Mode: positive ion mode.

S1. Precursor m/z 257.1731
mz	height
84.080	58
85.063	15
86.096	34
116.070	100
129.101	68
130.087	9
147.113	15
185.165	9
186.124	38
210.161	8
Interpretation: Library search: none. No formula scored well. Fragments with one fitting formula: 86.096 C5H12N+, 84.080 C5H10N+. Observed at 2.1 min.

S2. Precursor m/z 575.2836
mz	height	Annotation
120.081	56	C8H10N+
213.124	17	C10H17N2O3+
217.133	59	C13H17N2O+
226.117	24	C10H16N3O3+
234.109	14	C8H16N3O5+
245.129	50	C14H17N2O2+
331.160	61	C13H23N4O6+
428.213	63
429.218	20
575.282	100	precursor
Interpretation: Tentatively NC(=O)CCC(NC(=O)C1CCCN1C(=O)C1CCCN1C(=O)C(N)Cc1ccccc1)C(=O)NC(CO)C(=O)O or a related isomer (C27H38N6O8, [M+H]+). This scan alone may not settle the call. Observed at 2.0 min.
Structure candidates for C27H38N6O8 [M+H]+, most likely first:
- NC(=O)CCC(NC(=O)C1CCCN1C(=O)C1CCCN1C(=O)C(N)Cc1ccccc1)C(=O)NC(CO)C(=O)O, p=69%
- not listed, p=31%

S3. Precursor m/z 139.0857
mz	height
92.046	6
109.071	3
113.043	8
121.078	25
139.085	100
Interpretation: Composition C7H11N2O+; not identified further. This scan alone may not settle the call. Observed at 1.9 min.

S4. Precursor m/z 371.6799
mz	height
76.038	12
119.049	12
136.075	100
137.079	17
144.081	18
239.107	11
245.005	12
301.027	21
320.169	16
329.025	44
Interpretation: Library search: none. No formula scored well. Fragments with one fitting formula: 144.081 C10H10N+, 76.038 C2H6NO2+. Observed at 1.9 min.

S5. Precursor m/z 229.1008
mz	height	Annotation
84.044	2
104.053	2
125.071	28	C6H9N2O+
153.102	9	C8H13N2O+ loss of C2H4OS
181.097	100	C9H13N2O2+ loss of CH4S
182.100	10
229.100	41	precursor
Interpretation: Tentatively cyclo(methionylpropyl), CSCCC1NC(=O)C2CCCN2C1=O or a related isomer (C10H16N2O2S, [M+H]+). Observed at 1.9 min.
Structure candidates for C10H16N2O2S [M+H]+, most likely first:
- cyclo(methionylpropyl), CSCCC1NC(=O)C2CCCN2C1=O, p=60%
- not listed, p=40%

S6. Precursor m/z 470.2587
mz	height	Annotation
130.047	8
147.077	9	C5H11N2O3+
153.138	8	C9H17N2+
181.134	39	C10H17N2O+
182.139	6
209.129	11	C11H17N2O2+
227.085	13
244.130	100	C10H18N3O4+
245.135	13
452.250	5	C21H34N5O6+ loss of H2O
Interpretation: Tentative composition C21H36N5O7+. Another ion of the same compound would help confirm this. Observed at 2.0 min.

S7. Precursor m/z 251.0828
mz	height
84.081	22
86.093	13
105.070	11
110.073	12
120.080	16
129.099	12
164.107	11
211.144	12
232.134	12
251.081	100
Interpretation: Composition C10H16N2NaO2S+; not identified further. Another ion of the same compound would help confirm this. Observed at 1.9 min.

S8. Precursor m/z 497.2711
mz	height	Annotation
86.096	6	C5H12N+
110.068	5
127.086	21	C6H11N2O+
155.081	18	C7H11N2O2+
213.087	5
230.114	100	C9H16N3O4+
231.115	12
240.170	5	C12H22N3O2+
343.200	4
497.271	9
Interpretation: Tentatively CCC(C)C(NC(=O)C1CCCN1C(=O)CN)C(=O)N1CCCC1C(=O)NC(CC(N)=O)C(=O)O or a related isomer (C22H36N6O7, [M+H]+). Observed at 2.1 min.
Structure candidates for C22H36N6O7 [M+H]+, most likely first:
- CCC(C)C(NC(=O)C1CCCN1C(=O)CN)C(=O)N1CCCC1C(=O)NC(CC(N)=O)C(=O)O, p=30%
- CC(C)CC(NC(=O)C1CCCN1C(=O)CN)C(=O)N1CCCC1C(=O)NC(CC(N)=O)C(=O)O (in silico), p=10%
- not listed, p=60%

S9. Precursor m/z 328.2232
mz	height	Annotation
86.096	44	C5H12N+
110.072	8	C5H8N3+
116.070	100	C5H10NO2+
120.081	13	C8H10N+
129.103	7	C6H13N2O+
185.165	90	C10H21N2O+
186.167	11
211.107	10	C10H15N2O3+
213.159	45	C11H21N2O2+
303.060	7
Interpretation: Tentatively Leu-Val-Pro, CC(C)CC(N)C(=O)NC(C(=O)N1CCCC1C(=O)O)C(C)C or a related isomer (C16H29N3O4, [M+H]+). Class: Carboxylic acids and derivatives. Observed at 2.0 min.
Structure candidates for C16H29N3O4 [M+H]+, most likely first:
- Ile-Val-Pro, CCC(C)C(N)C(=O)NC(C(=O)N1CCCC1C(=O)O)C(C)C, p=10%
- Val-Ile-Pro, CCC(C)C(NC(=O)C(N)C(C)C)C(=O)N1CCCC1C(=O)O, p=8%
- Leu-Val-Pro, CC(C)CC(N)C(=O)NC(C(=O)N1CCCC1C(=O)O)C(C)C, p=6%
- Val-Leu-Pro, CC(C)CC(NC(=O)C(N)C(C)C)C(=O)N1CCCC1C(=O)O, p=4%
- not listed, p=72%

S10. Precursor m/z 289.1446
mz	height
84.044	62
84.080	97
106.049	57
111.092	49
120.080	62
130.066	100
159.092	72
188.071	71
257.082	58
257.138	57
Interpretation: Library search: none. No formula scored well. Fragments with one fitting formula: 111.092 C6H11N2+, 84.080 C5H10N+. Observed at 1.9 min.

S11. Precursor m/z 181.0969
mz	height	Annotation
84.044	4	C4H6NO+ loss of C5H7NO
103.041	4
113.974	5
125.071	41	C6H9N2O+ loss of C3H4O
141.953	4
144.028	5
147.034	5
152.088	5
165.106	4
181.097	100	precursor
Interpretation: Tentative composition C9H13N2O2+. May be an in-source fragment. Observed at 1.9 min.

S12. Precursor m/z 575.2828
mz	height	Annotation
120.081	56	C8H10N+
199.075	13	C13H11O2+
213.126	17	C15H17O+
216.100	17	C13H14NO2+
217.133	36	C13H17N2O+
226.119	23	C10H16N3O3+
245.129	54	C14H17N2O2+
331.163	62
428.216	46
575.284	100	precursor
Interpretation: Likely NC(=O)CCC(NC(=O)C1CCCN1C(=O)C1CCCN1C(=O)C(N)Cc1ccccc1)C(=O)NC(CO)C(=O)O or a close isomer (C27H38N6O8, [M+H]+). Observed at 2.0 min.
Structure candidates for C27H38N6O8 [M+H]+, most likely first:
- NC(=O)CCC(NC(=O)C1CCCN1C(=O)C1CCCN1C(=O)C(N)Cc1ccccc1)C(=O)NC(CO)C(=O)O, p=73%
- not listed, p=27%

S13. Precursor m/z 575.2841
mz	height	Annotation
120.081	39	C8H10N+
217.136	38
226.120	14
245.129	44	C14H17N2O2+
302.150	13	C16H20N3O3+
331.162	45
332.169	14
428.217	63
429.222	19
575.285	100	precursor
Interpretation: Likely NC(=O)CCC(NC(=O)C1CCCN1C(=O)C1CCCN1C(=O)C(N)Cc1ccccc1)C(=O)NC(CO)C(=O)O or a close isomer (C27H38N6O8, [M+H]+). Observed at 1.9 min.
Structure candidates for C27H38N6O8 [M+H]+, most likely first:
- NC(=O)CCC(NC(=O)C1CCCN1C(=O)C1CCCN1C(=O)C(N)Cc1ccccc1)C(=O)NC(CO)C(=O)O, p=73%
- not listed, p=27%

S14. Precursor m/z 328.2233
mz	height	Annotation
84.079	13	C5H10N+
86.095	100	C5H12N+
87.100	15
116.070	94	C5H10NO2+
136.076	18	C8H10NO+
185.165	85	C10H21N2O+
213.160	30	C11H21N2O2+
273.073	13
303.074	11
305.099	14
Interpretation: Likely formula C16H29N3O4 ([M+H]+, ion C16H30N3O4+). Observed at 2.0 min.
Structure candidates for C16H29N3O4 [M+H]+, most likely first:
- Val-Leu-Pro, CC(C)CC(NC(=O)C(N)C(C)C)C(=O)N1CCCC1C(=O)O, p=25%
- Val-Ile-Pro, CCC(C)C(NC(=O)C(N)C(C)C)C(=O)N1CCCC1C(=O)O, p=10%
- not listed, p=65%

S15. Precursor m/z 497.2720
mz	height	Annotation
84.080	3
127.086	21	C6H11N2O+
155.081	16	C7H11N2O2+
213.088	5
230.114	100	C9H16N3O4+
231.117	13
240.169	5	C12H22N3O2+
268.167	6
365.224	3
497.275	8	precursor
Interpretation: Tentatively CCC(C)C(NC(=O)C1CCCN1C(=O)CN)C(=O)N1CCCC1C(=O)NC(CC(N)=O)C(=O)O or a related isomer (C22H36N6O7, [M+H]+). Class: Polypeptides. Observed at 2.1 min.
Structure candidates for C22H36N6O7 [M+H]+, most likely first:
- CCC(C)C(NC(=O)C1CCCN1C(=O)CN)C(=O)N1CCCC1C(=O)NC(CC(N)=O)C(=O)O, p=30%
- CC(C)CC(NC(=O)C1CCCN1C(=O)CN)C(=O)N1CCCC1C(=O)NC(CC(N)=O)C(=O)O (in silico), p=10%
- not listed, p=60%

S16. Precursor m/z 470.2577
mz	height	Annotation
123.090	4	C7H11N2+
130.047	4
147.075	11	C5H11N2O3+
153.137	8	C9H17N2+
181.134	24	C10H17N2O+
199.090	6
209.128	13	C11H17N2O2+
227.086	11
244.130	100	C10H18N3O4+
245.131	9
Interpretation: Tentative composition C21H36N5O7+. Another ion of the same compound would help confirm this. Observed at 2.0 min.

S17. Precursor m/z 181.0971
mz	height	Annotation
84.043	6	C4H6NO+ loss of C5H7NO
86.061	3	C4H8NO+ loss of C5H5NO
125.070	31	C6H9N2O+ loss of C3H4O
149.034	4
153.070	3
153.103	14	C8H13N2O+ loss of CO
153.139	3
159.970	6
164.071	5	C9H10NO2+ loss of NH3
181.097	100	precursor
Interpretation: Tentative composition C9H13N2O2+. May be an in-source fragment. Observed at 1.9 min.

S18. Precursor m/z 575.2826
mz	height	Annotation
120.080	49	C8H10N+
198.123	13	C9H16N3O2+
213.122	20	C10H17N2O3+
217.086	12	C13H13O3+
217.133	31	C13H17N2O+
226.119	18	C10H16N3O3+
245.126	33
331.162	44
428.215	59
575.281	100	precursor
Interpretation: Likely NC(=O)CCC(NC(=O)C1CCCN1C(=O)C1CCCN1C(=O)C(N)Cc1ccccc1)C(=O)NC(CO)C(=O)O or a close isomer (C27H38N6O8, [M+H]+). Class: Polypeptides. Observed at 2.1 min.
Structure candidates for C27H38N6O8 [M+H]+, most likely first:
- NC(=O)CCC(NC(=O)C1CCCN1C(=O)C1CCCN1C(=O)C(N)Cc1ccccc1)C(=O)NC(CO)C(=O)O, p=75%
- not listed, p=25%

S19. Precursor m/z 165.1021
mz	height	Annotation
84.958	5
121.074	3	C7H9N2+ loss of C2H4O
122.083	20
123.091	20	C7H11N2+ loss of C2H2O
125.988	4
137.105	4
139.144	3
146.060	4
163.042	5
165.102	100	precursor
Interpretation: Likely formula C9H12N2O ([M+H]+, ion C9H13N2O+). Observed at 2.0 min.

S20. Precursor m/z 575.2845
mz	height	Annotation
120.081	48	C8H10N+
198.122	16	C9H16N3O2+
213.124	23	C10H17N2O3+
217.135	38
226.118	19	C10H16N3O3+
245.128	37	C14H17N2O2+
331.160	42	C13H23N4O6+
428.215	58
470.242	13	C24H32N5O5+
575.286	100	precursor
Interpretation: Likely NC(=O)CCC(NC(=O)C1CCCN1C(=O)C1CCCN1C(=O)C(N)Cc1ccccc1)C(=O)NC(CO)C(=O)O or a close isomer (C27H38N6O8, [M+H]+). Class: Polypeptides. Observed at 2.0 min.
Structure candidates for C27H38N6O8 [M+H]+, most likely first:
- NC(=O)CCC(NC(=O)C1CCCN1C(=O)C1CCCN1C(=O)C(N)Cc1ccccc1)C(=O)NC(CO)C(=O)O, p=74%
- not listed, p=26%

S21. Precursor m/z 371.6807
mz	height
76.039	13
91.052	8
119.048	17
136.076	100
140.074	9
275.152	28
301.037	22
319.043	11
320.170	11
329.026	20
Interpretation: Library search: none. No formula scored well. Fragments with one fitting formula: 76.039 C2H6NO2+. Observed at 1.9 min.

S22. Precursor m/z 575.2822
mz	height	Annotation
120.080	42	C8H10N+
213.122	18	C10H17N2O3+
216.097	15	C8H14N3O4+
217.133	27	C13H17N2O+
226.119	19	C10H16N3O3+
245.129	43	C14H17N2O2+
246.130	10
331.160	48	C13H23N4O6+
428.212	49	C18H30N5O7+
575.283	100	precursor
Interpretation: Likely NC(=O)CCC(NC(=O)C1CCCN1C(=O)C1CCCN1C(=O)C(N)Cc1ccccc1)C(=O)NC(CO)C(=O)O or a close isomer (C27H38N6O8, [M+H]+). Observed at 2.1 min.
Structure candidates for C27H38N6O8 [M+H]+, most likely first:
- NC(=O)CCC(NC(=O)C1CCCN1C(=O)C1CCCN1C(=O)C(N)Cc1ccccc1)C(=O)NC(CO)C(=O)O, p=75%
- not listed, p=25%

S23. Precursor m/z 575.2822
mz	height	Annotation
120.079	20	C8H10N+
129.102	13	C6H13N2O+
217.134	29	C13H17N2O+
226.118	16	C10H16N3O3+
245.132	35	C19H17+
276.138	14	C19H18NO+
331.161	31
428.212	41	C18H30N5O7+
429.217	12
575.283	100	precursor
Interpretation: Likely NC(=O)CCC(NC(=O)C1CCCN1C(=O)C1CCCN1C(=O)C(N)Cc1ccccc1)C(=O)NC(CO)C(=O)O or a close isomer (C27H38N6O8, [M+H]+). Observed at 2.0 min.
Structure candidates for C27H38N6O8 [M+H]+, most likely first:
- NC(=O)CCC(NC(=O)C1CCCN1C(=O)C1CCCN1C(=O)C(N)Cc1ccccc1)C(=O)NC(CO)C(=O)O, p=72%
- not listed, p=28%

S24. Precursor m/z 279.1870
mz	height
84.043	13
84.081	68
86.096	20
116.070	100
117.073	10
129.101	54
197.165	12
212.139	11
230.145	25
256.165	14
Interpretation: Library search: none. No formula scored well. Fragments with one fitting formula: 86.096 C5H12N+, 84.081 C5H10N+. Observed at 2.1 min.

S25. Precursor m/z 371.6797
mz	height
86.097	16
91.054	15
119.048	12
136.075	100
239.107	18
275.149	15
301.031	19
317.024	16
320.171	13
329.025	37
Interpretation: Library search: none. No formula scored well. Fragments with one fitting formula: 91.054 C7H7+, 86.097 C5H12N+. Observed at 1.9 min.

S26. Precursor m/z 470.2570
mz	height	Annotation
130.048	8
147.076	11	C5H11N2O3+
181.133	35	C10H17N2O+
182.133	5
199.090	10
209.129	15	C11H17N2O2+
227.086	13
244.129	100	C10H18N3O4+
245.132	11
452.249	5	C21H34N5O6+ loss of H2O
Interpretation: Tentative composition C21H36N5O7+. Another ion of the same compound would help confirm this. Observed at 2.1 min.

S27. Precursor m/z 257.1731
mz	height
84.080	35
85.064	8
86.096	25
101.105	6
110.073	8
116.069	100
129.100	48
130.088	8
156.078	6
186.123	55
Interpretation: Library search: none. No formula scored well. Fragments with one fitting formula: 86.096 C5H12N+, 84.080 C5H10N+. Observed at 2.1 min.

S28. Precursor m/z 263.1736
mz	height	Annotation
84.080	22	C5H10N+
86.095	85	C5H12N+
87.098	10
116.069	100	C5H10NO2+
120.080	99	C8H10N+
121.085	12
130.086	16	C6H12NO2+
135.091	12	C8H11N2+
157.133	75	C8H17N2O+
244.164	56
Interpretation: Likely formula C15H22N2O2 ([M+H]+, ion C15H23N2O2+). This scan alone may not settle the call. Observed at 2.1 min.

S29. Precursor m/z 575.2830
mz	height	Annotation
120.081	33	C8H10N+
217.134	37	C13H17N2O+
226.123	12	C15H16NO+
234.110	10
245.129	26	C14H17N2O2+
302.149	15	C16H20N3O3+
331.161	39
428.214	42
429.218	11
575.283	100	precursor
Interpretation: Tentatively NC(=O)CCC(NC(=O)C1CCCN1C(=O)C1CCCN1C(=O)C(N)Cc1ccccc1)C(=O)NC(CO)C(=O)O or a related isomer (C27H38N6O8, [M+H]+). Class: Polypeptides. Observed at 1.9 min.
Structure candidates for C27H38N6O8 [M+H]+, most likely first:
- NC(=O)CCC(NC(=O)C1CCCN1C(=O)C1CCCN1C(=O)C(N)Cc1ccccc1)C(=O)NC(CO)C(=O)O, p=69%
- not listed, p=31%

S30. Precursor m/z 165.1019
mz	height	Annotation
94.062	2
96.079	2
120.067	2
121.076	4	C7H9N2+ loss of C2H4O
122.083	32
123.089	13
138.053	3
152.067	3
162.006	2
165.102	100	precursor
Interpretation: Likely formula C9H12N2O ([M+H]+, ion C9H13N2O+). This scan alone may not settle the call. Observed at 2.0 min.

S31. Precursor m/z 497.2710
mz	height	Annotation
86.095	4
127.087	15	C6H11N2O+
133.060	4
155.081	15	C7H11N2O2+
213.088	5
230.113	100	C9H16N3O4+
231.116	12
240.170	4	C12H22N3O2+
268.166	7	C13H22N3O3+
497.271	8	precursor
Interpretation: Tentatively CCC(C)C(NC(=O)C1CCCN1C(=O)CN)C(=O)N1CCCC1C(=O)NC(CC(N)=O)C(=O)O or a related isomer (C22H36N6O7, [M+H]+). Class: Polypeptides. Observed at 2.1 min.
Structure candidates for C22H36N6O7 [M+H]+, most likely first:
- CCC(C)C(NC(=O)C1CCCN1C(=O)CN)C(=O)N1CCCC1C(=O)NC(CC(N)=O)C(=O)O, p=30%
- CC(C)CC(NC(=O)C1CCCN1C(=O)CN)C(=O)N1CCCC1C(=O)NC(CC(N)=O)C(=O)O (in silico), p=10%
- not listed, p=60%

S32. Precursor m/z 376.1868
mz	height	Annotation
84.080	12	C5H10N+
86.095	9	C5H12N+
110.071	12	C5H8N3+
116.070	23	C5H10NO2+
136.074	41	C8H10NO+
233.127	100	C13H17N2O2+
234.131	12
261.124	43	C14H17N2O3+
279.136	14
376.185	13	precursor
Interpretation: Likely Pro-Tyr-Pro, O=C(NC(Cc1ccc(O)cc1)C(=O)N1CCCC1C(=O)O)C1CCCN1 or a close isomer (C19H25N3O5, [M+H]+). Observed at 2.1 min.
Structure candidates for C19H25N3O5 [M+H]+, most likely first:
- Pro-Tyr-Pro, O=C(NC(Cc1ccc(O)cc1)C(=O)N1CCCC1C(=O)O)C1CCCN1, p=71%
- not listed, p=29%

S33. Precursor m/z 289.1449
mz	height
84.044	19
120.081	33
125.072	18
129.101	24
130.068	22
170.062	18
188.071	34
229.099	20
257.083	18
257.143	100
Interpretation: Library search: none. No formula scored well. Fragments with one fitting formula: 120.081 C8H10N+. Observed at 1.9 min.

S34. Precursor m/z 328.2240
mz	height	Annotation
84.082	8	C5H10N+
86.096	85	C5H12N+
110.070	12	C5H8N3+
116.070	89	C5H10NO2+
129.100	7
185.164	100	C10H21N2O+
213.159	35	C11H21N2O2+
229.157	9
303.067	10
305.105	10
Interpretation: Tentatively Ile-Val-Pro, CCC(C)C(N)C(=O)NC(C(=O)N1CCCC1C(=O)O)C(C)C or a related isomer (C16H29N3O4, [M+H]+). Observed at 2.0 min.
Structure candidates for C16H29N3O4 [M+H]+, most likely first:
- Val-Leu-Pro, CC(C)CC(NC(=O)C(N)C(C)C)C(=O)N1CCCC1C(=O)O, p=29%
- Val-Ile-Pro, CCC(C)C(NC(=O)C(N)C(C)C)C(=O)N1CCCC1C(=O)O, p=14%
- Ile-Val-Pro, CCC(C)C(N)C(=O)NC(C(=O)N1CCCC1C(=O)O)C(C)C, p=6%
- Leu-Val-Pro, CC(C)CC(N)C(=O)NC(C(=O)N1CCCC1C(=O)O)C(C)C, p=5%
- not listed, p=46%

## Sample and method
Mass spectrometer: maXis 4G
Run type: blank
Title: AMG Bloom Attack
Accession: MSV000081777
